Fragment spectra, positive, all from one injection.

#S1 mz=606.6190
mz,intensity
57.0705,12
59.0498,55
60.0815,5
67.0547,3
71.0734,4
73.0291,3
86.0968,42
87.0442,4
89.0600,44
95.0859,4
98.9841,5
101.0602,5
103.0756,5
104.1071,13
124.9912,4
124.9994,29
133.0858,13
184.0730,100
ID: Low-mass fragments fit 104.1071 C5H14NO+, 89.0600 C4H9O2+, 86.0968 C5H12N+, 60.0815 C3H10N+, 59.0498 C3H7O+, 57.0705 C4H9+. Commonly read as 89.0600 (polyethylene glycol unit), though other structures fit. Retention 7.7 min.

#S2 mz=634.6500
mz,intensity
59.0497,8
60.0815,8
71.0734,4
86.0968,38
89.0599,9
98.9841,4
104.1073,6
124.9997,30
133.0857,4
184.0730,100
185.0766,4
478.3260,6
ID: Low-mass fragments fit 104.1073 C5H14NO+, 89.0599 C4H9O2+, 86.0968 C5H12N+, 60.0815 C3H10N+, 59.0497 C3H7O+. Retention 7.7 min.

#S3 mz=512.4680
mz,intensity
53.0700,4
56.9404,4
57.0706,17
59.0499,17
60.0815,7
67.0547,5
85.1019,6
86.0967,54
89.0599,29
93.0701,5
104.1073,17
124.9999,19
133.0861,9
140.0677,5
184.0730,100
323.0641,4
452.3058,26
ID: Low-mass fragments fit 104.1073 C5H14NO+, 93.0701 C7H9+, 89.0599 C4H9O2+, 86.0967 C5H12N+, 85.1019 C6H13+, 60.0815 C3H10N+, 59.0499 C3H7O+, 57.0706 C4H9+. Commonly read as 104.1073 (choline), 89.0599 (polyethylene glycol unit), though other structures fit. Retention 7.7 min.

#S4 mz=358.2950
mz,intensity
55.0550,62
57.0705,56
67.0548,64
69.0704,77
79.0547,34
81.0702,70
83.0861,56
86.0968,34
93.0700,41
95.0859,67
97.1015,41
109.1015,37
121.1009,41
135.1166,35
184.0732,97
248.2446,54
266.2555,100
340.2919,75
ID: Low-mass fragments fit 97.1015 C7H13+, 95.0859 C7H11+, 83.0861 C6H11+, 81.0702 C6H9+, 69.0704 C5H9+, 67.0548 C5H7+, 57.0705 C4H9+, 55.0550 C4H7+. Retention 7.7 min.

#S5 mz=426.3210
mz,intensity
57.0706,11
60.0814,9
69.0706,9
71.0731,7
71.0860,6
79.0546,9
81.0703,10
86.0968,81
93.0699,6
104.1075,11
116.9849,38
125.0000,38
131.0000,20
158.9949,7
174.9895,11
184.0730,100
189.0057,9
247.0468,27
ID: Low-mass fragments fit 104.1075 C5H14NO+, 86.0968 C5H12N+, 81.0703 C6H9+, 79.0546 C6H7+, 71.0860 C5H11+, 69.0706 C5H9+, 60.0814 C3H10N+, 57.0706 C4H9+. Retention 7.7 min.

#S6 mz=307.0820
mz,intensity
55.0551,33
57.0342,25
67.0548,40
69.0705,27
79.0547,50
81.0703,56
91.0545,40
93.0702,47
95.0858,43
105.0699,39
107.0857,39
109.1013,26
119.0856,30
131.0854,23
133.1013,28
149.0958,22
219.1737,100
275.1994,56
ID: Best ion formula, uncertain: C16H11N4O3+. The call may need more than this one scan. Retention 7.7 min.

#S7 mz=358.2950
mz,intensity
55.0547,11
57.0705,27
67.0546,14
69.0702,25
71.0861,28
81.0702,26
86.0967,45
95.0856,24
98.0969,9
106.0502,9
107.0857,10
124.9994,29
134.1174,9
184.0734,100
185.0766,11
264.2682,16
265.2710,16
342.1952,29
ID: Low-mass fragments fit 95.0856 C7H11+, 86.0967 C5H12N+, 81.0702 C6H9+, 71.0861 C5H11+, 69.0702 C5H9+, 67.0546 C5H7+, 57.0705 C4H9+, 55.0547 C4H7+. Retention 7.6 min.

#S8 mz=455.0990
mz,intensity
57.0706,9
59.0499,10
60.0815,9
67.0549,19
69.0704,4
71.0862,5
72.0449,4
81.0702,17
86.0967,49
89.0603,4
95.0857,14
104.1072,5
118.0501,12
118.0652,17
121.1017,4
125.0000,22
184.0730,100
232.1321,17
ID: Low-mass fragments fit 118.0652 C8H8N+, 118.0501 C4H8NO3+, 95.0857 C7H11+, 86.0967 C5H12N+, 81.0702 C6H9+, 67.0549 C5H7+, 59.0499 C3H7O+, 57.0706 C4H9+. Retention 7.7 min.

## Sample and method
Organism or sample type: Papio
Instrument: Q Exactive
Preparation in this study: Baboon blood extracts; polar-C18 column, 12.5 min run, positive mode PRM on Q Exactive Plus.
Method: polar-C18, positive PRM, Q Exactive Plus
Material: blood
Title: Massive UTEP BB Pos PRM 04192019
